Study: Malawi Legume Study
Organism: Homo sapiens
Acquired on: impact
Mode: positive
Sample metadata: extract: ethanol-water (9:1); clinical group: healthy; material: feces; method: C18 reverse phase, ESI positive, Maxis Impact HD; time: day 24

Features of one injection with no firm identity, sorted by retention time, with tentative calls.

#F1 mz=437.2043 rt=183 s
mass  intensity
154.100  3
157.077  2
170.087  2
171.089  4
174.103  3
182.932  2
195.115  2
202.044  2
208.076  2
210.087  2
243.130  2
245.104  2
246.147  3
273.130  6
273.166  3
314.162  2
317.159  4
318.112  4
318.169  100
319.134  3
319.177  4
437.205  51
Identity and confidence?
Ion formula probably C23H30N2NaO5+.

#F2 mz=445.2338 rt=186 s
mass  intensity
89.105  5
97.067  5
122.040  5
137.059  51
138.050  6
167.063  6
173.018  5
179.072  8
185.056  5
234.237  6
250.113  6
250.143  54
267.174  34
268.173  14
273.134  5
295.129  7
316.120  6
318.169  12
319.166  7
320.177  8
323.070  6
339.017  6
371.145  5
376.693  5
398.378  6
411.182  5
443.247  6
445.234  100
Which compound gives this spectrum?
Tentatively JBIR-94, COc1cc(CCC(=O)NCCCCNC(=O)CCc2ccc(O)c(OC)c2)ccc1O or a related isomer (C24H32N2O6, [M+H]+).
Candidates for C24H32N2O6 [M+H]+, with the chance of each: JBIR-94, COc1cc(CCC(=O)NCCCCNC(=O)CCc2ccc(O)c(OC)c2)ccc1O (40%); none of these (60%)

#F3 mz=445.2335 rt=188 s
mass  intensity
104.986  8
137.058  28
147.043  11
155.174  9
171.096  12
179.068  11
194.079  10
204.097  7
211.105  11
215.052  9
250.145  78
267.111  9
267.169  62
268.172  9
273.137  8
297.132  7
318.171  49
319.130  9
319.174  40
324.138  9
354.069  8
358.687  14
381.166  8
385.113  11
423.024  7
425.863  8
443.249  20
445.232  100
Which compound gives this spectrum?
Likely formula C24H32N2O6 ([M+H]+, ion C24H33N2O6+).

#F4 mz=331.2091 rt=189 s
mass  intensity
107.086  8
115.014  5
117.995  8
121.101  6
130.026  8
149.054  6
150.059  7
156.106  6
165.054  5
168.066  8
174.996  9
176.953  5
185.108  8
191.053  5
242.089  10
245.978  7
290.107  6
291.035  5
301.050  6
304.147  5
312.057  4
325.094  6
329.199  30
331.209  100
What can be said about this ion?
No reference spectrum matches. No formula scored well. By mass alone: 121.101 C9H13+, 107.086 C8H11+.

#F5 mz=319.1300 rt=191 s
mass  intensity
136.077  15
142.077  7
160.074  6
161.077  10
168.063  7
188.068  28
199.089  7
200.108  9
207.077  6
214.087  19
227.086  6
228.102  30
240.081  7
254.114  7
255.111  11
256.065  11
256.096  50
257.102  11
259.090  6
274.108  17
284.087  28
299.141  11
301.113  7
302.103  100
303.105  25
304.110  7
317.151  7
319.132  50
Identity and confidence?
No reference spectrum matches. No formula scored well. Precursor loses NH3 to 302.103, CH3NO to 274.108.

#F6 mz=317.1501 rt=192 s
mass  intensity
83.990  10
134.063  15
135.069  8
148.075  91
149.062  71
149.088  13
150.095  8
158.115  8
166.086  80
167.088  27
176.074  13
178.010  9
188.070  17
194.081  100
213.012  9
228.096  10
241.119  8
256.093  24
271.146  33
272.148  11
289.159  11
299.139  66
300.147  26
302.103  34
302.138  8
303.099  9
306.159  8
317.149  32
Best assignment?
Main product ions: 194.081 C10H12NO3+, 148.075 C9H10NO+. Likely formula C17H20N2O4 ([M+H]+, ion C17H21N2O4+).

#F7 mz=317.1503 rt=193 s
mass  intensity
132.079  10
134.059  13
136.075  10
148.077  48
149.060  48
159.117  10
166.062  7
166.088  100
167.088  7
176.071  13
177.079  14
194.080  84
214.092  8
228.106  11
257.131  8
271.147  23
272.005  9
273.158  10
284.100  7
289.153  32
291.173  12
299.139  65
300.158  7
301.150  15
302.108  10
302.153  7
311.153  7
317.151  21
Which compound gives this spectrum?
Ion formula probably C17H21N2O4+.

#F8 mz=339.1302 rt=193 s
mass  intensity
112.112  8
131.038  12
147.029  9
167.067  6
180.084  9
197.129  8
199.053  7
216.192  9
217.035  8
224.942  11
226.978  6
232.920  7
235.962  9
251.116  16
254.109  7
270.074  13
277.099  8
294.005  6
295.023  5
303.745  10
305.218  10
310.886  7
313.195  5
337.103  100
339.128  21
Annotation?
Ion formula probably C17H20N2NaO4+. Another ion of the same compound would help confirm this. Much of the strong signal is not assigned to this ion.

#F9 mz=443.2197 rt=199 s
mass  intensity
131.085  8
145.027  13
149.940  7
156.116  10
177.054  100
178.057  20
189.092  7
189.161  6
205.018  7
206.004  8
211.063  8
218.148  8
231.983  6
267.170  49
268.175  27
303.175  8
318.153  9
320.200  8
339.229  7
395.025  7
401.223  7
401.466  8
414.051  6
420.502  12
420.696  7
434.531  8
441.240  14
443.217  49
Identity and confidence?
Composition C24H31N2O6+; not identified further. This scan alone may not settle the call.

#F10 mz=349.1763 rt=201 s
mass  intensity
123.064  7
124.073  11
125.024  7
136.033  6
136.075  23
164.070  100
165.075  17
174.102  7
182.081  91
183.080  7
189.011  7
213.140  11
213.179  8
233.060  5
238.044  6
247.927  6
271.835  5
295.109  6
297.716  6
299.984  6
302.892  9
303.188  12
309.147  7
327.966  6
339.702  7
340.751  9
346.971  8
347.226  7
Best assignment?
Peaks explained: 183.080 C13H11O+, 182.081 C9H12NO3+, 164.070 C9H10NO2+, 136.075 C8H10NO+, 125.024 C6H5O3+, 123.064 C4H11O4+. Likely formula C18H24N2O5 ([M+H]+, ion C18H25N2O5+).

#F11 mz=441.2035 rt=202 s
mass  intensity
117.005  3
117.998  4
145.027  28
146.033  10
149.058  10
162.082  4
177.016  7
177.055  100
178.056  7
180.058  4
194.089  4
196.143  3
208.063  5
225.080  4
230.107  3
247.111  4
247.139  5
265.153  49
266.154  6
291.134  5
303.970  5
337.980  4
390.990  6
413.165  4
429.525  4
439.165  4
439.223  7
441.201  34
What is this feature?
Composition C24H29N2O6+; not identified further.

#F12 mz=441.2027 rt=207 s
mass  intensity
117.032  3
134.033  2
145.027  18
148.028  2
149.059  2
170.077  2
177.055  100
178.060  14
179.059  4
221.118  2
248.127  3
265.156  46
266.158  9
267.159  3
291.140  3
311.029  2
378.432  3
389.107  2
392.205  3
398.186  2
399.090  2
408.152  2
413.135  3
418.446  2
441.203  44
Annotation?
[M+H]+ of C24H28N2O6; best candidate, uncertain: Diferuloyl putrescine, COc1cc(C=CC(=O)NCCCCNC(=O)C=Cc2ccc(O)c(OC)c2)ccc1O. This scan alone may not settle the call.
Candidates for C24H28N2O6 [M+H]+, with the chance of each: Diferuloyl putrescine, COc1cc(C=CC(=O)NCCCCNC(=O)C=Cc2ccc(O)c(OC)c2)ccc1O (52%); COc1cc(C=CC(=O)N(CCCCN)C(=O)C=Cc2ccc(O)c(OC)c2)ccc1O (4%); COc1ccc(C=CC(=O)NCCCCNC(=O)C=Cc2ccc(OC)c(O)c2)cc1O (3%); none of these (41%)

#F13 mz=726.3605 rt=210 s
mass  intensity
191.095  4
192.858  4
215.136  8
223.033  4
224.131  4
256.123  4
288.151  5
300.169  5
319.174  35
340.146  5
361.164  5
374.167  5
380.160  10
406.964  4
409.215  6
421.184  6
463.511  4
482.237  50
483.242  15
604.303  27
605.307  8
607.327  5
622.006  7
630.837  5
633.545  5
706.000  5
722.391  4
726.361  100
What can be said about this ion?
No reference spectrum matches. Formula candidates: C38H52N3O11+ (score 0.09, explains 80%).

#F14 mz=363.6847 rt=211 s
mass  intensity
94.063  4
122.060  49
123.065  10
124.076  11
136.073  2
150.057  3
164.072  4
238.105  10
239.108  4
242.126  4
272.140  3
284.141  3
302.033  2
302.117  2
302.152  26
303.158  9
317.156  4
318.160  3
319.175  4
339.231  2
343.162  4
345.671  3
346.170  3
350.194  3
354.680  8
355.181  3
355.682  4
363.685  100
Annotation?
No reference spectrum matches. No formula scored well. By mass alone: 124.076 C7H10NO+, 122.060 C7H8NO+.

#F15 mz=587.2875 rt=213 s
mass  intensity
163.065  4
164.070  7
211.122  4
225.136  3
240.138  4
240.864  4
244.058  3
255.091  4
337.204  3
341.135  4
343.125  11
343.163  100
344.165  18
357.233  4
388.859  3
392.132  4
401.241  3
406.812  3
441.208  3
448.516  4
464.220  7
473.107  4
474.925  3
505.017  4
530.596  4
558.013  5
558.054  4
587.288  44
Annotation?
Ion formula probably C33H39N4O6+.

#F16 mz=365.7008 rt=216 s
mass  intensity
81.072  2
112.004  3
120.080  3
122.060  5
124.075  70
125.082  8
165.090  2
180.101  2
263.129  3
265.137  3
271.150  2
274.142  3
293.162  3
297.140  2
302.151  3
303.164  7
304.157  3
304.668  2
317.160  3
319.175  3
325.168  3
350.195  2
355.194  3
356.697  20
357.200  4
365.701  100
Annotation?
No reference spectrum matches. No formula scored well. By mass alone: 125.082 C5H9N4+, 122.060 C7H8NO+.

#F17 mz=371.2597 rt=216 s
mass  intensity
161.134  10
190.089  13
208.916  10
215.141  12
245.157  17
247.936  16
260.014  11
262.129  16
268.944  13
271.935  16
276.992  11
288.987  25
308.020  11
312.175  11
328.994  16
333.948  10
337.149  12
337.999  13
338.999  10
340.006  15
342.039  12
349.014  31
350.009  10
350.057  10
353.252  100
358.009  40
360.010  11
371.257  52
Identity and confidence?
Composition C24H35O3+; not identified further. This scan alone may not settle the call. Much of the strong signal is not assigned to this ion.

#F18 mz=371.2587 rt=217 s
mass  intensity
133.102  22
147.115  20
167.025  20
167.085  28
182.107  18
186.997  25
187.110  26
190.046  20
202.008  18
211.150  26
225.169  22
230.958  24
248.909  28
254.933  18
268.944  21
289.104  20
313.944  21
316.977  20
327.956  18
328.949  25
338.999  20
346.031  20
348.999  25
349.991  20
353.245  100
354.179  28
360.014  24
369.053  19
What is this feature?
Composition C24H35O3+; not identified further. This scan alone may not settle the call. Much of the strong signal is not assigned to this ion.

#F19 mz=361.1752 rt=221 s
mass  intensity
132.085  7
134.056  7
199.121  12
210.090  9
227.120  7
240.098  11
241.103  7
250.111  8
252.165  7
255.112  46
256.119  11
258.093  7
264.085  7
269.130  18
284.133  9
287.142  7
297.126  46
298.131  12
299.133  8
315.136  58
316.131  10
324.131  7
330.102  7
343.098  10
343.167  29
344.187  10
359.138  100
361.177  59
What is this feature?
Ion formula probably C19H25N2O5+.
